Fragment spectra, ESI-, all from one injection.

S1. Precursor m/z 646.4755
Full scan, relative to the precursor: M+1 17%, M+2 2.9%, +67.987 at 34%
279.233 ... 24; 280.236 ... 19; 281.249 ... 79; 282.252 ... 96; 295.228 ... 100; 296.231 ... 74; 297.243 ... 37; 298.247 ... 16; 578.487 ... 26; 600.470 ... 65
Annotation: Mass differences fit CH2O2 to 600.470. Elutes at 606 s. Collision energy 30.

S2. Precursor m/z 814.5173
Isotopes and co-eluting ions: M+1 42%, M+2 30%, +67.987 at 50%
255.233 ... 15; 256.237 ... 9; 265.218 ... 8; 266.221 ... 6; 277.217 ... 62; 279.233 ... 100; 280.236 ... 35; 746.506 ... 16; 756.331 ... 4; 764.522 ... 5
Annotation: Likely formula C44H78NO8P ([M+Cl]-, ion C44H78ClNO8P-). This scan alone may not settle the call. Confidence 0.78. Elutes at 606 s. Collision energy 30.
Fragment ions: 279.233 C18H31O2-; 277.217 C18H29O2-; 265.218 C17H29O2-; 255.233 C16H31O2-

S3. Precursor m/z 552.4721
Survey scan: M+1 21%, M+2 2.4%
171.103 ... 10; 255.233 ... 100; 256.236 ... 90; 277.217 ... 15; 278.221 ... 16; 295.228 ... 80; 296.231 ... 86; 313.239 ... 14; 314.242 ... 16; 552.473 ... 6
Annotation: Ion formula C34H63O5-; adduct and structure open. Likely class: Fatty Acyls. What was isolated is the M+1 isotope of that ion. Confidence 0.98. Elutes at 607 s. Collision energy 30.

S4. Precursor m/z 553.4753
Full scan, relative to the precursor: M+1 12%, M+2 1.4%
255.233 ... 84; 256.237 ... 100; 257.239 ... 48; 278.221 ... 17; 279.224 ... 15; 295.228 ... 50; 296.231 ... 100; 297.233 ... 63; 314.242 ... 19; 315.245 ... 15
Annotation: Tentative composition C34H63O5-. What was isolated is the M+2 isotope of that ion. Elutes at 608 s. Collision energy 30.

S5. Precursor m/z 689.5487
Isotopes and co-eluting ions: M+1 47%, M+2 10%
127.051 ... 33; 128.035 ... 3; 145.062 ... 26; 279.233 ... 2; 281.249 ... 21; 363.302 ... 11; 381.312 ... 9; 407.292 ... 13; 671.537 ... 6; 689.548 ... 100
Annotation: Tentative composition C41H73N2O6-. Likely class: Carboxylic acids and derivatives. Confidence 0.89. Elutes at 609 s. Collision energy 30.
Fragment ions: 689.548 precursor; 671.537 C41H71N2O5- loss of H2O; 407.292 C23H39N2O4-; 381.312 C22H41N2O3-; 363.302 C22H39N2O2-; 281.249 C18H33O2-; 279.233 C18H31O2-; 145.062 C5H9N2O3-; 128.035 C5H6NO3-; 127.051 C5H7N2O2-

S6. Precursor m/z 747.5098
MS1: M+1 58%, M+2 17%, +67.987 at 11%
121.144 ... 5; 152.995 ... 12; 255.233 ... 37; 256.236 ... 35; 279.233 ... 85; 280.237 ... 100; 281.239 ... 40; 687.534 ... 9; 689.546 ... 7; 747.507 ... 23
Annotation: Ion formula C40H74O10P-; adduct and structure open. What was isolated is the M+2 isotope of that ion. Elutes at 609 s. Collision energy 30.

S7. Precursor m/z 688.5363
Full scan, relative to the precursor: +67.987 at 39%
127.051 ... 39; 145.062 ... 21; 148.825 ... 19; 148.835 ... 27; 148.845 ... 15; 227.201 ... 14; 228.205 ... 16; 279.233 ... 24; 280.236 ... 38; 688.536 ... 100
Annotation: Tentative composition C41H71N2O6-. What was isolated is the M+1 isotope of that ion. Elutes at 610 s. Collision energy 30.

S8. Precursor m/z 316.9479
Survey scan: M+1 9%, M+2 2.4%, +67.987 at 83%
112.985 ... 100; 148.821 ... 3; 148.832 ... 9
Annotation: Reads as inorganic or metal-containing ion. Confidence 0.80. Elutes at 612 s. Collision energy 30.

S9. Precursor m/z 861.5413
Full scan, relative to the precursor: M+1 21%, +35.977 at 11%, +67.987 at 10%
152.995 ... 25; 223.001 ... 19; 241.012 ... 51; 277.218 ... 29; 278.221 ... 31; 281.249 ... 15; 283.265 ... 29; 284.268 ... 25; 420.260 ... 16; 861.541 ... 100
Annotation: Probably PI 36:3, C45H81O13P, as [M-H]-. What was isolated is the M+2 isotope of that ion. Confidence 0.84. Elutes at 613 s. Collision energy 30.

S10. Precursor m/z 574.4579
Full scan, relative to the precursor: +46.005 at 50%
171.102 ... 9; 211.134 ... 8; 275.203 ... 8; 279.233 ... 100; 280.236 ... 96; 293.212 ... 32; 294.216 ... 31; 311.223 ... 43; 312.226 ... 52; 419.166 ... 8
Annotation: Tentative composition C36H61O5-. What was isolated is the M+1 isotope of that ion. Elutes at 613 s. Collision energy 30.

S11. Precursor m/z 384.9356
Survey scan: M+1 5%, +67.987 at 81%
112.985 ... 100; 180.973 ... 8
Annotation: Reads as inorganic or metal-containing ion. Confidence 0.65. Elutes at 614 s. Collision energy 30.

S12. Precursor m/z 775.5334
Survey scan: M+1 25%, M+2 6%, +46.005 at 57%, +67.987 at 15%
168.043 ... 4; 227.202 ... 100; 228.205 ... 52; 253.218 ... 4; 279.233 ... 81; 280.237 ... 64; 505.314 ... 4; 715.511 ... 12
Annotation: Probably PC 32:2, C40H76NO8P, as [M+HCOO]-. What was isolated is the M+1 isotope of that ion. Confidence 0.88. Elutes at 614 s. Collision energy 30.

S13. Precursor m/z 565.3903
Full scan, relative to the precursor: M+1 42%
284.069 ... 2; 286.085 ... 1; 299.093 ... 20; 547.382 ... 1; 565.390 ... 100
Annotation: Likely formula C36H54O5 ([M-H]-, ion C36H53O5-). Confidence 0.83. Elutes at 614 s. Collision energy 30.
Fragment ions: 565.390 precursor; 299.093 C17H15O5-; 284.069 C16H12O5-•

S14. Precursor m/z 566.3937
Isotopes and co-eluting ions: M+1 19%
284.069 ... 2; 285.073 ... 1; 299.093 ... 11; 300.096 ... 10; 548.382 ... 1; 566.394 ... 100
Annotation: Likely formula C36H54O5 ([M-H]-, ion C36H53O5-). What was isolated is the M+1 isotope of that ion. Confidence 0.77. Elutes at 615 s. Collision energy 30.

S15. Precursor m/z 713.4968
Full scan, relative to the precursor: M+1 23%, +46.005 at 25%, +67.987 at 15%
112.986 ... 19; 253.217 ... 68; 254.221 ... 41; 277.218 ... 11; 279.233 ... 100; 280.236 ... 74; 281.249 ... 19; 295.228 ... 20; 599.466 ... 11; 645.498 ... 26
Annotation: Lipid PE 34:3 (C39H72NO8P, [M-H]-); chains and positions are not fixed. What was isolated is the M+1 isotope of that ion. Confidence 0.93. Elutes at 615 s. Collision energy 30.

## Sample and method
Source: Helicoverpa armigera
Instrument: Thermo Fusion Tribrid Orbitrap
Material: whole larvae
Medium: artificial diet
Treatment: artificial diet (control)
Time: mid response (12-24 h)
Method: negative mode
Sample metadata: sample source: Mid
Study: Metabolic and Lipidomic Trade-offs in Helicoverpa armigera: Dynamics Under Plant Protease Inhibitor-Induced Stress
